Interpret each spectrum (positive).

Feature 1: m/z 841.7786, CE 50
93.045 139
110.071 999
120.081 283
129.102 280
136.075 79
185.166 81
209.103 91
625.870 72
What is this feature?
Low-mass fragments fit 129.102 C6H13N2O+, 120.081 C8H10N+, 110.071 C5H8N3+, 93.045 C5H5N2+. Commonly read as 120.081 (phenylalanine immonium), 110.071 (histidine immonium), though other structures fit. The spectrum may be mixed. Observed at 13.1 min.

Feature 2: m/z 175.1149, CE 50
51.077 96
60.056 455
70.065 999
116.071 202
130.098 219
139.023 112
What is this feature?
Unknown. The spectrum may be mixed. Observed at 13.4 min.

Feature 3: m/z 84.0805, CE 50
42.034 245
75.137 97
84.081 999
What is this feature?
C5H10N+; most likely C5H9N as [M+H]+. No structure assigned. This scan alone may not settle the call. (p = 0.77). Observed at 13.3 min.
Possible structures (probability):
- Pentanenitrile, CCCCC#N as [M+H]+, p=0.13
- Prolinol, OCC1CCCN1 as [M+H-H2O]+, p=0.05
- piperidin-4-ol, OC1CCNCC1 as [M+H-H2O]+, p=0.04
- something else, p=0.78
Assigned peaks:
- m/z 84.081 C5H10N+ precursor
- m/z 42.034 C2H4N+ (loss of C3H6)

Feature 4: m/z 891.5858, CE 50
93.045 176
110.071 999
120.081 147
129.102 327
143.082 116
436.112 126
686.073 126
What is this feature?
Low-mass fragments fit 129.102 C6H13N2O+, 120.081 C8H10N+, 110.071 C5H8N3+, 93.045 C5H5N2+. Commonly read as 110.071 (histidine immonium), though other structures fit. The spectrum may be mixed. Observed at 13.0 min.

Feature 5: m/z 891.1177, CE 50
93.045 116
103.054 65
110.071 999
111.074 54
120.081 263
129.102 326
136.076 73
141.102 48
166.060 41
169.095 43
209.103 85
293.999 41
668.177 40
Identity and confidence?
Low-mass fragments fit 136.076 C8H10NO+, 129.102 C6H13N2O+, 120.081 C8H10N+, 110.071 C5H8N3+, 103.054 C8H7+, 93.045 C5H5N2+. Commonly read as 120.081 (phenylalanine immonium), 110.071 (histidine immonium), though other structures fit. The spectrum may be mixed. Observed at 13.1 min.

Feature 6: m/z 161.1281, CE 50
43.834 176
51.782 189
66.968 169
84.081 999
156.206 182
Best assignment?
Composition C7H17N2O2+; not identified further. (p = 1.00). Observed at 12.6 min.
Assigned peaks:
- m/z 84.081 C5H10N+ (loss of C2H7NO2)

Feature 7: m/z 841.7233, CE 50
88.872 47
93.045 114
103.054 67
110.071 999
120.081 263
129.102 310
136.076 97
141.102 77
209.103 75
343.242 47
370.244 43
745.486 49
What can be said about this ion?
Low-mass fragments fit 141.102 C7H13N2O+, 136.076 C8H10NO+, 129.102 C6H13N2O+, 120.081 C8H10N+, 110.071 C5H8N3+, 103.054 C8H7+, 93.045 C5H5N2+. Commonly read as 120.081 (phenylalanine immonium), 110.071 (histidine immonium), though other structures fit. The spectrum may be mixed. Observed at 13.2 min.

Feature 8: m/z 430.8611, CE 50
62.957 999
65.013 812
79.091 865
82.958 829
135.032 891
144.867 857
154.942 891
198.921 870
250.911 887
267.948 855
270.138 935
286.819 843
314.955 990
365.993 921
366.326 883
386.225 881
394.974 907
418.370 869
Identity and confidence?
Reads as inorganic or metal-containing ion. This scan alone may not settle the call. (p = 0.78). Observed at 13.5 min.

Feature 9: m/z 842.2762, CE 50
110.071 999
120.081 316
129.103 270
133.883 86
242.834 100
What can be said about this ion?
Low-mass fragments fit 129.103 C6H13N2O+, 120.081 C8H10N+, 110.071 C5H8N3+. Commonly read as 120.081 (phenylalanine immonium), 110.071 (histidine immonium), though other structures fit. Observed at 13.8 min.

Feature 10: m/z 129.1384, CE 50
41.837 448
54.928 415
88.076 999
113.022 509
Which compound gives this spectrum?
Ion formula probably C7H17N2+. Much of the strong signal is not assigned to this ion. Observed at 13.8 min.

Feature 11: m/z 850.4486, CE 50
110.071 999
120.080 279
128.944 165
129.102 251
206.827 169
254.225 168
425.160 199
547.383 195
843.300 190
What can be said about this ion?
Low-mass fragments fit 129.102 C6H13N2O+, 110.071 C5H8N3+. Commonly read as 110.071 (histidine immonium), though other structures fit. The spectrum may be mixed. Observed at 13.8 min.

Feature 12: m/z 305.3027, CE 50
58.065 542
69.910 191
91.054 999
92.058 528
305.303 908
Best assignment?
Benzododecinium, CCCCCCCCCCCC[N+](C)(C)Cc1ccccc1 or a close isomer (C21H38N, [M]+). Class: Benzene and substituted derivatives. The selected precursor is its M+1 isotope peak. (p = 0.90). Observed at 12.8 min.

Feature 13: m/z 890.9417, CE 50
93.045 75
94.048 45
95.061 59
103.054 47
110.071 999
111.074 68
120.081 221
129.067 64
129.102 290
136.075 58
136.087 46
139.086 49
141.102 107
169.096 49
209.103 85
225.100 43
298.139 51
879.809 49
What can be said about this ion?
Low-mass fragments fit 141.102 C7H13N2O+, 136.075 C8H10NO+, 129.102 C6H13N2O+, 120.081 C8H10N+, 110.071 C5H8N3+, 95.061 C5H7N2+, 93.045 C5H5N2+. Commonly read as 120.081 (phenylalanine immonium), 110.071 (histidine immonium), though other structures fit. The spectrum may be mixed. Observed at 13.1 min.

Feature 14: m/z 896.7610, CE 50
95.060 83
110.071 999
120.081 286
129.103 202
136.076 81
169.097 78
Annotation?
Low-mass fragments fit 169.097 C8H13N2O2+, 136.076 C8H10NO+, 120.081 C8H10N+, 110.071 C5H8N3+, 95.060 C5H7N2+. Commonly read as 120.081 (phenylalanine immonium), 110.071 (histidine immonium), though other structures fit. The spectrum may be mixed. Observed at 13.6 min.

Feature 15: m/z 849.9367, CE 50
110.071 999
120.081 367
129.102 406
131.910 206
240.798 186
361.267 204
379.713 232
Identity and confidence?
Low-mass fragments fit 129.102 C6H13N2O+, 120.081 C8H10N+, 110.071 C5H8N3+. Commonly read as 120.081 (phenylalanine immonium), 110.071 (histidine immonium), though other structures fit. Observed at 13.7 min.

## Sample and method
Sample origin: Homo sapiens (uninfected)
Acquired on: Thermo Orbitrap Exploris 240
Sample: dose: 41 µM; health: uninfected; material: red blood cells; time: 8 h; chromatography: HILIC; Atlantis Premier BEH Z-HILIC (100 x 2.1mm, 1.7um)
Study: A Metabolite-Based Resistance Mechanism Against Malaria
